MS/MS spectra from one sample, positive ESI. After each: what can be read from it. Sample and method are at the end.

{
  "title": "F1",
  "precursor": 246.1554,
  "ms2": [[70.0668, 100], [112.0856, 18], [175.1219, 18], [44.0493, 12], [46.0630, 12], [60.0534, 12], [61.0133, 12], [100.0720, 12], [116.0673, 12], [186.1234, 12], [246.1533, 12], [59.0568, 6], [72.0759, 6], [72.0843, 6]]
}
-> Best ion formula, uncertain: C9H20N5O3+. The call may need more than this one scan. Some main peaks are unassigned, so the spectrum may be mixed. RT = 7.0 min

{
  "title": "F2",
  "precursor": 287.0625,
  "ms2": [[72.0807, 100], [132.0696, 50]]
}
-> [M+K]+ of C9H16N2O6, probably gamma-glutamylthreonine, CC(O)C(NC(=O)CCC(N)C(=O)O)C(=O)O. Likely class: Carboxylic acids and derivatives. Another ion of the same compound would help confirm this. RT = 7.0 min.
Annotated peaks: 72.0807 C4H10N+

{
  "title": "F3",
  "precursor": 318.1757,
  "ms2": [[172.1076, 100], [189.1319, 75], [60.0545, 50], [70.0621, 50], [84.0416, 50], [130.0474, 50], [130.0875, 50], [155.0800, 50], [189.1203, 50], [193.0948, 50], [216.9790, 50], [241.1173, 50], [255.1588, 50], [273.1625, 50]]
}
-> Mass differences fit C5H7NO3 to 189.1319. By mass alone: 130.0875 C6H12NO2+. No formula scored well. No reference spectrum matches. RT = 7.0 min

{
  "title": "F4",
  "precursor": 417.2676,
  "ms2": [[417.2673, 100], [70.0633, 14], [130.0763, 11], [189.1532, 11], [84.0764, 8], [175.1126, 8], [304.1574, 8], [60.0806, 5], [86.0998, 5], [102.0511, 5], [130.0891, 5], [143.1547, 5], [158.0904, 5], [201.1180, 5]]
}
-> By mass alone: 143.1547 C8H19N2+, 60.0806 C3H10N+. No formula scored well. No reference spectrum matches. RT = 7.0 min

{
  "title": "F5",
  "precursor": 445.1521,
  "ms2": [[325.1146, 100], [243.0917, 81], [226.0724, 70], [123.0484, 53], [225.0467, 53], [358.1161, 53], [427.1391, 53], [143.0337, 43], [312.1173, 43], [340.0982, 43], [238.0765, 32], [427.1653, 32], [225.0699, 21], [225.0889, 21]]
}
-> No formula scored well. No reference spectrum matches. RT = 7.0 min

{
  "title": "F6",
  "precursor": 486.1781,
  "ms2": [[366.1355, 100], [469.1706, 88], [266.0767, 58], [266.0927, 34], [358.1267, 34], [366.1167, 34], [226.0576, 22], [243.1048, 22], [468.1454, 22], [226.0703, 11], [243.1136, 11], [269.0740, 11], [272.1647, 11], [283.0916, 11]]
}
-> No formula scored well. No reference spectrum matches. RT = 7.0 min

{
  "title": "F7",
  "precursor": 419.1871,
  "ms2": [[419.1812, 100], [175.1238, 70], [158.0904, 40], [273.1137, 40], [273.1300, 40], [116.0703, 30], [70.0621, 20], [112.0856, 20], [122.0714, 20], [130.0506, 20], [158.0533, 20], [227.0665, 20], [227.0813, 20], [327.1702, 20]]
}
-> Mass differences fit C6H10O4 to 273.1300. By mass alone: 116.0703 C5H10NO2+. No formula scored well. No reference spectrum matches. RT = 7.0 min

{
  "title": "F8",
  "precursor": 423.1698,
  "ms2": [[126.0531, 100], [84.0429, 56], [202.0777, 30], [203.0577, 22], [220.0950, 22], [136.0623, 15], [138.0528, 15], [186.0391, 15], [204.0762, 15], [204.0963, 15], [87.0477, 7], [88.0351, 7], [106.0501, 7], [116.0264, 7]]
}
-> By mass alone: 106.0501 C3H8NO3+. No formula scored well. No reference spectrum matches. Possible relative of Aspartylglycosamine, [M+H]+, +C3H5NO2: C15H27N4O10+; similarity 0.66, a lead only. RT = 7.0 min

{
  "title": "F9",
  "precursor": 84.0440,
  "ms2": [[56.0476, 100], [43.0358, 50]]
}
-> Best ion formula, uncertain: C4H6NO+. May be an in-source fragment. The spectrum may be mixed. RT = 7.1 min

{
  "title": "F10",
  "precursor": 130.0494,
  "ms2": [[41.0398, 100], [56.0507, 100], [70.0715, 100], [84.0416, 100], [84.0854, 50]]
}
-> Ion C5H8NO3+, likely [M+H]+ of C5H7NO3; structure open. RT = 7.1 min

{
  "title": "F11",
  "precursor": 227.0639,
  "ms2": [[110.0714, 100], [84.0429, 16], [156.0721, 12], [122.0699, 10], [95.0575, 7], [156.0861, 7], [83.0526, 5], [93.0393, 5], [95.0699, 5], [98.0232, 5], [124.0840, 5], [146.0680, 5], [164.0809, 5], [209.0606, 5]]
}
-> [M+Na]+ of C7H12N2O5, probably Glutamylglycine, NC(CCC(=O)NCC(=O)O)C(=O)O. Likely class: Carboxylic acids and derivatives. Another ion of the same compound would help confirm this. RT = 7.1 min.
Annotated peaks: 95.0575 C3H8N2Na+ | 98.0232 C4H4NO2+

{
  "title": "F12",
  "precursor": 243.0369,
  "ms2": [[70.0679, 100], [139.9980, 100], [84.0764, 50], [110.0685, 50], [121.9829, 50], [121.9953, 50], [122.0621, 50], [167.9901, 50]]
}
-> Ion formula C7H12KN2O5+; adduct and structure open. Another ion of the same compound would help confirm this. Some main peaks are unassigned, so the spectrum may be mixed. RT = 7.1 min

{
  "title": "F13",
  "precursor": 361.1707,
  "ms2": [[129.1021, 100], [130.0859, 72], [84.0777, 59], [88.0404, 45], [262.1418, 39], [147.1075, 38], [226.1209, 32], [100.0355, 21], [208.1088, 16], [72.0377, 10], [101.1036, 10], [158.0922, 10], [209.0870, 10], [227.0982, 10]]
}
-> Mass differences fit C8H13NO5 to 158.0922. By mass alone: 88.0404 C3H6NO2+. No formula scored well. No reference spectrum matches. RT = 7.1 min

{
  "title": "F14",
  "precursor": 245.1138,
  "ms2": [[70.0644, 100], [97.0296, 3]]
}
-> Tentatively Prolylglutamic acid, O=C(O)CCC(NC(=O)C1CCCN1)C(=O)O or a related isomer (C10H16N2O5, [M+H]+). Likely class: Carboxylic acids and derivatives. RT = 7.1 min.
Annotated peaks: 70.0644 C4H8N+
Structure candidates for C10H16N2O5 [M+H]+, most likely first: 62% Prolylglutamic acid, O=C(O)CCC(NC(=O)C1CCCN1)C(=O)O | 38% not listed

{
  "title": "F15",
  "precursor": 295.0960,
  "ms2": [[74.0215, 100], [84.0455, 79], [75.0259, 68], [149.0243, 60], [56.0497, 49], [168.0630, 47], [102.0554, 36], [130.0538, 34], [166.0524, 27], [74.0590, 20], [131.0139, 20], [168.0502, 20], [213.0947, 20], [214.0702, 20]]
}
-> Ion formula C10H19N2O6S+; adduct and structure open. Likely class: Carboxylic acids and derivatives. RT = 7.1 min.
Annotated peaks: 56.0497 C3H6N+ | 74.0590 C3H8NO+ | 75.0259 C3H7S+ | 84.0455 C4H6NO+ | 102.0554 C4H8NO2+ | 149.0243 C8H5O3+ | 166.0524 C5H12NO3S+ | 168.0502 C4H10NO6+ | 214.0702 C9H12NO5+ (CH7NOS lost)

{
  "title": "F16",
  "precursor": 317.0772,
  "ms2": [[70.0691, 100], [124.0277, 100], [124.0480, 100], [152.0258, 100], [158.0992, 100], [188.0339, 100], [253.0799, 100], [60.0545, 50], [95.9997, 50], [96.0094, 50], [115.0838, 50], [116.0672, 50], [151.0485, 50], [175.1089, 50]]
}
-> Ion formula C10H18N2NaO6S+; adduct and structure open. Likely class: Carboxylic acids and derivatives. Another ion of the same compound would help confirm this. RT = 7.1 min.
Annotated peaks: 151.0485 C5H8N2NaO2+ | 158.0992 C8H16NS+ | 175.1089 C7H15N2O3+ | 188.0339 C5H11NNaO3S+ | 253.0799 C9H14N2NaO5+ (CH4OS lost)

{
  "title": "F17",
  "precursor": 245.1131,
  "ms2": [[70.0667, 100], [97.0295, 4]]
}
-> Ion formula C10H17N2O5+; adduct and structure open. This scan alone may not settle the call. Some main peaks are unassigned, so the spectrum may be mixed. RT = 7.1 min

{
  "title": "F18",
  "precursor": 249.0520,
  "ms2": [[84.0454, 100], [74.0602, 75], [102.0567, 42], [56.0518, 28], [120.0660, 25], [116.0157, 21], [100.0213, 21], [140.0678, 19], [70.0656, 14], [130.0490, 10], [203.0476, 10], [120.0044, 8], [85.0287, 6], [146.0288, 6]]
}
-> By mass alone: 85.0287 C4H5O2+, 84.0454 C4H6NO+, 74.0602 C3H8NO+. No formula scored well. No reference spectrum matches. The spectrum may be mixed. RT = 7.1 min

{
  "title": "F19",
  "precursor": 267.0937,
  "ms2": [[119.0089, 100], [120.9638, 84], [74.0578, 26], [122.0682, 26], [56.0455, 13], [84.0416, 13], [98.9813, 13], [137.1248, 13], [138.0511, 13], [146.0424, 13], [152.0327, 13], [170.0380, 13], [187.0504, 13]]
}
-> Tentatively Prolylglutamic acid, O=C(O)CCC(NC(=O)C1CCCN1)C(=O)O or a related isomer (C10H16N2O5, [M+Na]+). Another ion of the same compound would help confirm this. The spectrum may be mixed. RT = 7.1 min.
Annotated peaks: 84.0416 C2H7NNaO+ | 138.0511 C5H9NNaO2+ | 146.0424 C3H9NNaO4+

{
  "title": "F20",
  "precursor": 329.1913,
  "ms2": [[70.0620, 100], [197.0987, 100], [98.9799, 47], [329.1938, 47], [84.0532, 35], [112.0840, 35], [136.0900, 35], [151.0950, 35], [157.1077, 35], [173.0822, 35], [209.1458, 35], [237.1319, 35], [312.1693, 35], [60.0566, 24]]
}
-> No formula scored well. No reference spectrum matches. RT = 7.1 min

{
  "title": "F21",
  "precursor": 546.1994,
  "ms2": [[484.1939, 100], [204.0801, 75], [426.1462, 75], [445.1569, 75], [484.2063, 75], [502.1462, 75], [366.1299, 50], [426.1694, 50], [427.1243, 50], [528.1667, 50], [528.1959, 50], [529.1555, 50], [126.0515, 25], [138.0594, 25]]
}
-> Ion formula C20H36NO16+; adduct and structure open. Likely class: Organooxygen compounds. This scan alone may not settle the call. RT = 7.1 min.
Annotated peaks: 204.0801 C15H10N+ | 426.1462 C12H28NO15+ | 427.1243 C19H23O11+ | 445.1569 C16H29O14+ | 484.2063 C19H34NO13+ (CH2O3 lost) | 528.1959 C20H34NO15+ (H2O lost)

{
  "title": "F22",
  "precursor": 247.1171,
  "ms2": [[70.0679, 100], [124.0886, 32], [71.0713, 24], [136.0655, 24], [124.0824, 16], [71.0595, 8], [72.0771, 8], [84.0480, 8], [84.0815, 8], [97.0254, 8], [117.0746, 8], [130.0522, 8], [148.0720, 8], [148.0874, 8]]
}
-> By mass alone: 84.0815 C5H10N+, 71.0595 C3H7N2+. No formula scored well. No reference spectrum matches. The spectrum may be mixed. RT = 7.1 min

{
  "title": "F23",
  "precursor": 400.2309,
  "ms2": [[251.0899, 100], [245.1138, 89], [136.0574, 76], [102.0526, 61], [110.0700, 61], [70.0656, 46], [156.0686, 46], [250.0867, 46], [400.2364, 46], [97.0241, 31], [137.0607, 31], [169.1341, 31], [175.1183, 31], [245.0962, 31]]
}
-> By mass alone: 70.0656 C4H8N+. No formula scored well. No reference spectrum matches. The spectrum may be mixed. RT = 7.1 min

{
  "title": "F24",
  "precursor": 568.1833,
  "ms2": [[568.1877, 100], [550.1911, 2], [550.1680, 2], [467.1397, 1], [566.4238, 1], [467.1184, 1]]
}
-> Ion formula C20H35NNaO16+; adduct and structure open. Another ion of the same compound would help confirm this. RT = 7.1 min

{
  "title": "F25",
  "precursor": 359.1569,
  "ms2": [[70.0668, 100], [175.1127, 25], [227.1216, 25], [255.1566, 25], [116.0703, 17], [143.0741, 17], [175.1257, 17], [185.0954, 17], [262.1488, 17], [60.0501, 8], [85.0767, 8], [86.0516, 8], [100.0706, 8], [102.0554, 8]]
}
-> By mass alone: 116.0703 C5H10NO2+, 102.0554 C4H8NO2+, 85.0767 C4H9N2+. No formula scored well. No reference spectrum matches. The spectrum may be mixed. RT = 7.1 min

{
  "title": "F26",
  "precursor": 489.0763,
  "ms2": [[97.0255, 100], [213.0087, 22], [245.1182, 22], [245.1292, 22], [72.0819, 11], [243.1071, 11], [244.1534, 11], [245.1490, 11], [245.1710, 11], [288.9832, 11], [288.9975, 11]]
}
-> Best ion formula, uncertain: C12H27O16P2+. Another ion of the same compound would help confirm this. Some main peaks are unassigned, so the spectrum may be mixed. The spectrum may be mixed. RT = 7.1 min

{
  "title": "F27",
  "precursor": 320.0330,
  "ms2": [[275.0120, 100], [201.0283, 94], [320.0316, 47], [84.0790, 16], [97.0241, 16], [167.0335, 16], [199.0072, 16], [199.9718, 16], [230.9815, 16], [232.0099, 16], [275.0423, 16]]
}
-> [M+Na]+ of C8H15N3O5S2; probably Cystinylglycine, NC(CSSCC(N)C(=O)NCC(=O)O)C(=O)O or a near isomer. Likely class: Carboxylic acids and derivatives. Another ion of the same compound would help confirm this. RT = 7.2 min.
Annotated peaks: 199.9718 C3H3N3NaO4S+ | 232.0099 C8H10NO3S2+ (H5N2NaO2 lost) | 275.0120 C7H12N2NaO4S2+ (CH3NO lost) | 320.0316 C8H15N3NaO5S2+ (precursor)

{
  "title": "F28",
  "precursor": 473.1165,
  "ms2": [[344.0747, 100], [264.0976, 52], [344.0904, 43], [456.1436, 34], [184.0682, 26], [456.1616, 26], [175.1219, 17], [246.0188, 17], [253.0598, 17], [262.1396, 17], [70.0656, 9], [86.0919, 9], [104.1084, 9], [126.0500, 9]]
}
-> Mass differences fit C5H7NO3 to 344.0747. By mass alone: 70.0656 C4H8N+. No formula scored well. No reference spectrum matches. The spectrum may be mixed. RT = 7.2 min

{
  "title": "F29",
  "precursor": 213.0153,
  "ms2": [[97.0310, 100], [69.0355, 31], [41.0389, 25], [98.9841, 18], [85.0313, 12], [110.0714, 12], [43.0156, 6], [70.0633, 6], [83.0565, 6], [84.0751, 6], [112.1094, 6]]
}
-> Ion formula C5H10O7P+; adduct and structure open. Some main peaks are unassigned, so the spectrum may be mixed. RT = 7.2 min

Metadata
Species: Homo sapiens
Mass spectrometer: ABI Sciex 6600 TripleTOF
Study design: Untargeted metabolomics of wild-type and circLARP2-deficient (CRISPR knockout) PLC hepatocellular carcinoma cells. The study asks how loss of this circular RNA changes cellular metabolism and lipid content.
Material: Cultured cells
Genotype: wild type
Strain: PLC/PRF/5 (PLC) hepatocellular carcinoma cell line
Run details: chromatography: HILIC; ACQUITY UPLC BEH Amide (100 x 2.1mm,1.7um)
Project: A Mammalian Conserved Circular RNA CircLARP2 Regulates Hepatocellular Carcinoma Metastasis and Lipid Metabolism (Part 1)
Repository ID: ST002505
